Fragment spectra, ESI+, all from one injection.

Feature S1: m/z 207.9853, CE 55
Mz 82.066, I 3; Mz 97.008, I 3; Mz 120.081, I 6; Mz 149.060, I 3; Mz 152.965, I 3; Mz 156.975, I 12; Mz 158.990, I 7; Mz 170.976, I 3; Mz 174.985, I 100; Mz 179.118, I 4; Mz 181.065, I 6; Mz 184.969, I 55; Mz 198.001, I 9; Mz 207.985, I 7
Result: Reads as inorganic or metal-containing ion. Elutes at 3.7 min.

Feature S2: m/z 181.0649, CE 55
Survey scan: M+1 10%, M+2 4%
Mz 70.066, I 5; Mz 125.071, I 14; Mz 135.092, I 2; Mz 152.062, I 45, annotation C12H8+•; Mz 152.907, I 2; Mz 153.070, I 95, annotation C12H9+ (CO lost); Mz 153.102, I 5; Mz 154.073, I 5; Mz 156.975, I 2; Mz 169.065, I 4; Mz 174.985, I 24; Mz 175.984, I 2; Mz 179.081, I 3; Mz 181.065, I 100, annotation C13H9O+ precursor
Result: Ion C13H9O+, likely [M+H]+ of C13H8O; structure open. Elutes at 3.7 min.
Structure candidates for C13H8O [M+H]+, most likely first: Fluorenone, O=C1c2ccccc2-c2ccccc21: 0.42 | Phenalen-1-one, O=C1C=Cc2cccc3cccc1c23: 0.06 | not listed: 0.52

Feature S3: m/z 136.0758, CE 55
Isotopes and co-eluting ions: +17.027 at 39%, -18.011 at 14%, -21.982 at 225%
Mz 79.055, I 7, annotation C6H7+ (C2H3NO lost); Mz 84.005, I 6; Mz 91.055, I 100, annotation C7H7+ (CH3NO lost); Mz 92.058, I 7; Mz 107.086, I 9; Mz 109.011, I 13; Mz 119.049, I 5, annotation C8H7O+ (NH3 lost); Mz 136.076, I 11, annotation C8H10NO+ precursor
Result: Ion formula C8H10NO+; adduct and structure open. This scan alone may not settle the call. Elutes at 3.7 min.

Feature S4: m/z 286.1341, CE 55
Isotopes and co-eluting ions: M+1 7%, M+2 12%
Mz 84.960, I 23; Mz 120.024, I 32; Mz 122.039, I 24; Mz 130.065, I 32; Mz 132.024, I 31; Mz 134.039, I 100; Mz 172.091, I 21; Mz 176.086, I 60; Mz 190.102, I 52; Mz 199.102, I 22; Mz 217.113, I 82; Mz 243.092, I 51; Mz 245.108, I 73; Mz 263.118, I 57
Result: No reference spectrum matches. No confident formula. Small ions: 130.065 C9H8N+. Often a marker: 130.065 (indole methylene); isomers are possible. Elutes at 3.7 min.

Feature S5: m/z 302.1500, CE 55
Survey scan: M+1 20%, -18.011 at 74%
Mz 70.066, I 32, annotation C4H8N+; Mz 114.055, I 10, annotation C5H8NO2+; Mz 116.071, I 7, annotation C5H10NO2+; Mz 130.065, I 100, annotation C9H8N+; Mz 132.081, I 44, annotation C9H10N+; Mz 142.065, I 9, annotation C10H8N+; Mz 144.081, I 9, annotation C10H10N+; Mz 159.092, I 66, annotation C10H11N2+; Mz 170.060, I 18, annotation C11H8NO+; Mz 185.071, I 10, annotation C11H9N2O+; Mz 186.075, I 7; Mz 204.002, I 8; Mz 204.014, I 17; Mz 211.087, I 13
Result: [M+H]+ of C16H19N3O3; a weak lead is trp-pro, NC(Cc1c[nH]c2ccccc12)C(=O)N1CCCC1C(=O)O or something close to it. Class: Carboxylic acids and derivatives. Elutes at 3.7 min.
Structure candidates for C16H19N3O3 [M+H]+, most likely first: trp-pro, NC(Cc1c[nH]c2ccccc12)C(=O)N1CCCC1C(=O)O: 0.60 | not listed: 0.40

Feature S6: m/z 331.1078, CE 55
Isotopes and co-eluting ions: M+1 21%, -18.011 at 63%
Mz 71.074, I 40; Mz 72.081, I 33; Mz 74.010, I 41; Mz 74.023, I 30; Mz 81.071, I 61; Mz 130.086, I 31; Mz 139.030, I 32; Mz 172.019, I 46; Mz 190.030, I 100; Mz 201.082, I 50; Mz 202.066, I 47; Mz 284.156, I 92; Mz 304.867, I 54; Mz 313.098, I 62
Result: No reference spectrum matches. No confident formula. Mass differences fit H2O to 313.098, C5H7NO3 to 202.066. Small ions: 130.086 C6H12NO2+, 81.071 C6H9+, 72.081 C4H10N+. Elutes at 3.7 min.

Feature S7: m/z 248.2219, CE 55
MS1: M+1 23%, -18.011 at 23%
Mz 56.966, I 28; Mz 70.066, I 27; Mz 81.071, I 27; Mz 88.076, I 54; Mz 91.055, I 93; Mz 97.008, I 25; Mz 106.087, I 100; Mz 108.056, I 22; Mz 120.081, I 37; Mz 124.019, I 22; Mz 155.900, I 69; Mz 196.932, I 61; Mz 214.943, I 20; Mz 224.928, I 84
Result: Ion formula C13H30NO3+; adduct and structure open. Some main peaks are unassigned, so the spectrum may be mixed. Elutes at 3.7 min.

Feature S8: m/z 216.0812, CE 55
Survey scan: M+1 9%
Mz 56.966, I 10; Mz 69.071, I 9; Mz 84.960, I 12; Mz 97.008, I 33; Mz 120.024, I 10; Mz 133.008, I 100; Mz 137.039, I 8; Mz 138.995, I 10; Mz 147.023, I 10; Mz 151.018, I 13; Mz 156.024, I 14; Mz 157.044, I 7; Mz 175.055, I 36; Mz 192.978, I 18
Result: Reads as calcium adduct ion (CaC10H14N3+). Elutes at 3.7 min.

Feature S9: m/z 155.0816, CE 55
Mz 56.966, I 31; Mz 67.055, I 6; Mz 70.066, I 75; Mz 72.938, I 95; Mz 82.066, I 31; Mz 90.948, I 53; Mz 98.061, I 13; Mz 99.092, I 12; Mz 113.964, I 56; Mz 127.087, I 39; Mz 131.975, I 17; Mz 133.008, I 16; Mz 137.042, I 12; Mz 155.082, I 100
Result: Ion formula C7H11N2O2+; adduct and structure open. The spectrum may be mixed. Elutes at 3.7 min.

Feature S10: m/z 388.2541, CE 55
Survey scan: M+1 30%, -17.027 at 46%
Mz 81.071, I 15, annotation C6H9+; Mz 84.081, I 22; Mz 89.060, I 100, annotation C4H9O2+; Mz 99.044, I 12, annotation C5H7O2+; Mz 102.092, I 15; Mz 123.117, I 11, annotation C9H15+; Mz 133.086, I 14, annotation C6H13O3+; Mz 145.050, I 11, annotation C6H9O4+; Mz 202.108, I 16, annotation C9H16NO4+; Mz 206.825, I 11; Mz 206.834, I 21; Mz 304.879, I 14; Mz 349.322, I 11; Mz 376.459, I 11
Result: Tentative composition C16H38NO9+. Elutes at 3.8 min.

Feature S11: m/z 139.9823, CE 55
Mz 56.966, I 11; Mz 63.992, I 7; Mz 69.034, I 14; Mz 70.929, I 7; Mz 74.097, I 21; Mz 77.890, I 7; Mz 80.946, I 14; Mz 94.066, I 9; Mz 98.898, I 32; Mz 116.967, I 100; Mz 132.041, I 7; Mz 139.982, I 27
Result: Reads as inorganic or metal-containing ion. The spectrum may be mixed. Elutes at 3.8 min.

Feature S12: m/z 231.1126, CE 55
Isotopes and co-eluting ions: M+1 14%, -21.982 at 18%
Mz 83.061, I 45, annotation C4H7N2+; Mz 84.045, I 41, annotation C4H6NO+; Mz 97.008, I 38; Mz 103.055, I 59, annotation C8H7+; Mz 120.081, I 53, annotation C8H10N+; Mz 125.071, I 65, annotation C6H9N2O+; Mz 130.065, I 48, annotation C9H8N+; Mz 146.060, I 38, annotation C9H8NO+ (C4H7NO lost); Mz 152.965, I 39; Mz 158.097, I 100, annotation C11H12N+ (C2H3NO2 lost); Mz 181.097, I 85, annotation C9H13N2O2+ (C4H2 lost); Mz 182.101, I 72; Mz 187.996, I 38; Mz 208.955, I 87
Result: Tentative composition C13H15N2O2+. Another ion of the same compound would help confirm this. Elutes at 3.8 min.

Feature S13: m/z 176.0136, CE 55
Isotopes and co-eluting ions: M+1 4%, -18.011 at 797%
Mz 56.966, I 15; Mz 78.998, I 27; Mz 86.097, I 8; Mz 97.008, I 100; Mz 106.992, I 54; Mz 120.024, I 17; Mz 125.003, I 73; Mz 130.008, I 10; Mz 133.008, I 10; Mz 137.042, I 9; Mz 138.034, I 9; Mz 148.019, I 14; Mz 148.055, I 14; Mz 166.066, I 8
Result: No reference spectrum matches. No confident formula. Mass differences fit CO to 148.019, HNCO to 133.008. Elutes at 3.8 min.

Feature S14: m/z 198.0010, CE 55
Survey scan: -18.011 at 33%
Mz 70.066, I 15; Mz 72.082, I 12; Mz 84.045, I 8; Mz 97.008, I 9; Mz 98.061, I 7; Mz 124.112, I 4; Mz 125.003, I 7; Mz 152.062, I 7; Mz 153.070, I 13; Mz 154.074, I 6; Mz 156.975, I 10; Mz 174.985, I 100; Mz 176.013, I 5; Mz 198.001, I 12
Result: Reads as calcium adduct ion (CaC5H8N3OS+). Elutes at 3.8 min.

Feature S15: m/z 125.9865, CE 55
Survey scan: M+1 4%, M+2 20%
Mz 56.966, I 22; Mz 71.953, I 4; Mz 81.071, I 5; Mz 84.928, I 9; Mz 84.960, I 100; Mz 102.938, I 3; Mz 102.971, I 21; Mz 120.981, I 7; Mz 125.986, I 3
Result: Reads as calcium adduct ion (CaC3H4NO2+). Elutes at 3.8 min.

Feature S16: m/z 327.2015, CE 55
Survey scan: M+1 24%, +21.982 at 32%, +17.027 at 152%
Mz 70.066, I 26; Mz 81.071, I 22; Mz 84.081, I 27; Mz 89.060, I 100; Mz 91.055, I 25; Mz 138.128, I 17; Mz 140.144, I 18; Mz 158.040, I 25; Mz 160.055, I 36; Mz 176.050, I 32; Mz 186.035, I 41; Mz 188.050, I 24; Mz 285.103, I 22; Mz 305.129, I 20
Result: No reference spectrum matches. No confident formula. Small ions: 140.144 C9H18N+, 91.055 C7H7+, 89.060 C4H9O2+, 84.081 C5H10N+, 81.071 C6H9+. Often a marker: 91.055 (benzyl or tropylium), 89.060 (polyethylene glycol unit), 84.081 (lysine or pipecolate immonium); isomers are possible. Elutes at 3.8 min.

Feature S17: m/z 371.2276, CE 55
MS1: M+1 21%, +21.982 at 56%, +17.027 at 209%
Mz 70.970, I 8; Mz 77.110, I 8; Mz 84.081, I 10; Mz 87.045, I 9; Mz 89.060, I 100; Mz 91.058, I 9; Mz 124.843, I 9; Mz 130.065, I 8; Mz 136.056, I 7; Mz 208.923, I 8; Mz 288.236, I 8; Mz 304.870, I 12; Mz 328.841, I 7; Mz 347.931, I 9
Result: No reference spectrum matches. No confident formula. Small ions: 130.065 C9H8N+, 89.060 C4H9O2+, 87.045 C4H7O2+, 84.081 C5H10N+. Often a marker: 89.060 (polyethylene glycol unit); isomers are possible. Elutes at 3.8 min.

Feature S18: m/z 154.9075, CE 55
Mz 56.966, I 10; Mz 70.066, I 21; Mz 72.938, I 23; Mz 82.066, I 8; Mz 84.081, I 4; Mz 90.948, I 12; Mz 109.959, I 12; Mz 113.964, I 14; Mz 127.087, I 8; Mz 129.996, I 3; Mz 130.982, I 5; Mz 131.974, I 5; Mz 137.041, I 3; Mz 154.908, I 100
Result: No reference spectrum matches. No confident formula. The spectrum may be mixed. Elutes at 3.8 min.

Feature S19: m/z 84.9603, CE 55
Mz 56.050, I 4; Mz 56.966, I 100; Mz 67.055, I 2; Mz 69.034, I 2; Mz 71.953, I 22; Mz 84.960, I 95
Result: Reads as inorganic or metal-containing ion. Elutes at 3.8 min.

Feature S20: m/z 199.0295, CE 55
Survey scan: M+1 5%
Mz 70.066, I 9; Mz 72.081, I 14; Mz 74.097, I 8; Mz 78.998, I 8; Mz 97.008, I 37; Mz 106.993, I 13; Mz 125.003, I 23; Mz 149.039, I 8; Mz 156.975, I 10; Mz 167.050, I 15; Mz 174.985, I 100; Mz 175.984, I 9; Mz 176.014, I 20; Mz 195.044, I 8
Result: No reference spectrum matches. No confident formula. Elutes at 3.8 min.

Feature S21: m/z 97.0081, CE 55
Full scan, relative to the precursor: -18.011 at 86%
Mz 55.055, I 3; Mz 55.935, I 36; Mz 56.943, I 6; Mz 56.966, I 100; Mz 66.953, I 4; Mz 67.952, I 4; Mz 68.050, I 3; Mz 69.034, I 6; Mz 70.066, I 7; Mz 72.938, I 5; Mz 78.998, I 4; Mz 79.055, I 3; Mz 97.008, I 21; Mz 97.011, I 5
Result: Reads as inorganic or metal-containing ion. Elutes at 3.8 min.

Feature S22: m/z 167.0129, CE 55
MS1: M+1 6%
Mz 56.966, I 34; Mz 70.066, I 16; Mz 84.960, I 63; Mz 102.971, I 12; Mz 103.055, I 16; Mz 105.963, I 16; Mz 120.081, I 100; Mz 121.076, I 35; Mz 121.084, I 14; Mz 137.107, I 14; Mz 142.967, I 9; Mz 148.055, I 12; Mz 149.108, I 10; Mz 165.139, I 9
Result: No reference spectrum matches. No confident formula. Elutes at 3.8 min.

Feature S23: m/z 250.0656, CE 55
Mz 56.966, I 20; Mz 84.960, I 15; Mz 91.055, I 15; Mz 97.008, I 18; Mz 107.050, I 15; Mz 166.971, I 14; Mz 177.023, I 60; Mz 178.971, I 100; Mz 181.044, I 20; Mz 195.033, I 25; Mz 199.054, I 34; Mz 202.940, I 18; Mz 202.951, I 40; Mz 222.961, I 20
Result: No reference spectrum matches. No confident formula. Small ions: 107.050 C7H7O+, 91.055 C7H7+. Often a marker: 91.055 (benzyl or tropylium); isomers are possible. Elutes at 3.8 min.

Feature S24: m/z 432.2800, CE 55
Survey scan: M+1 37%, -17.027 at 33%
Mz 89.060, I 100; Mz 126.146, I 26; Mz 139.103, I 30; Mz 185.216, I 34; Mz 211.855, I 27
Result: Tentative composition C18H42NO10+. This scan alone may not settle the call. Some main peaks are unassigned, so the spectrum may be mixed. Elutes at 3.8 min.

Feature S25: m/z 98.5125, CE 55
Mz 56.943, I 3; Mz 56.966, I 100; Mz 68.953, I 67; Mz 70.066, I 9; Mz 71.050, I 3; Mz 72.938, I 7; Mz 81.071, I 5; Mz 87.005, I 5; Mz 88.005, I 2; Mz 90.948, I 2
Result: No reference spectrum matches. No confident formula. The spectrum may be mixed. Elutes at 3.8 min.

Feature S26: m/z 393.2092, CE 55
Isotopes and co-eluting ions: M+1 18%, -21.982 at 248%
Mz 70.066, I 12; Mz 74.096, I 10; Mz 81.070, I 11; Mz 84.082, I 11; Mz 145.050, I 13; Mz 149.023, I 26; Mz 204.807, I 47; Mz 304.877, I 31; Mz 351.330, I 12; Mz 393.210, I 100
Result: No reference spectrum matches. No confident formula. Small ions: 81.070 C6H9+, 70.066 C4H8N+. Often a marker: 70.066 (proline immonium); isomers are possible. Elutes at 3.8 min.

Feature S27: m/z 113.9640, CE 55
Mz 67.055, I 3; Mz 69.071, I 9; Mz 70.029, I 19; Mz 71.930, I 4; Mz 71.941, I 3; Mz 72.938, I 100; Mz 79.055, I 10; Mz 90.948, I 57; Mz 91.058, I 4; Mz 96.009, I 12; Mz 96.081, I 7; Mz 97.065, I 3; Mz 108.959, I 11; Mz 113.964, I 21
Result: Reads as iron adduct ion (FeC2H4NO+). The spectrum may be mixed. Elutes at 3.8 min.

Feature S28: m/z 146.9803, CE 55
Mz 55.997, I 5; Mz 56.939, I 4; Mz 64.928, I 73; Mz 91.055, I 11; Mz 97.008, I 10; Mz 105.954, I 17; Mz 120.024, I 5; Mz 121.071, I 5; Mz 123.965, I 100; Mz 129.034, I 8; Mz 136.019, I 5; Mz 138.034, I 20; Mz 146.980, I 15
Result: Reads as inorganic or metal-containing ion. Elutes at 3.8 min.

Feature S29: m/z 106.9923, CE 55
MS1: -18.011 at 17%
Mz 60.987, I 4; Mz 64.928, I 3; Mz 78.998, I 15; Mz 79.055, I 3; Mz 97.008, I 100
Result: Reads as aluminium adduct ion (AlCH4O4+). Elutes at 3.9 min.

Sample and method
Species: Bacteroides fragilis
Instrument: Thermo Q-Exactive HF
Sample metadata: time: 24 h; method: Fmoc-derivatization-LC-HRMS; strain: ATCC 25285; material: microbial cells; treatment: 13C-labelled inulin tracer
Data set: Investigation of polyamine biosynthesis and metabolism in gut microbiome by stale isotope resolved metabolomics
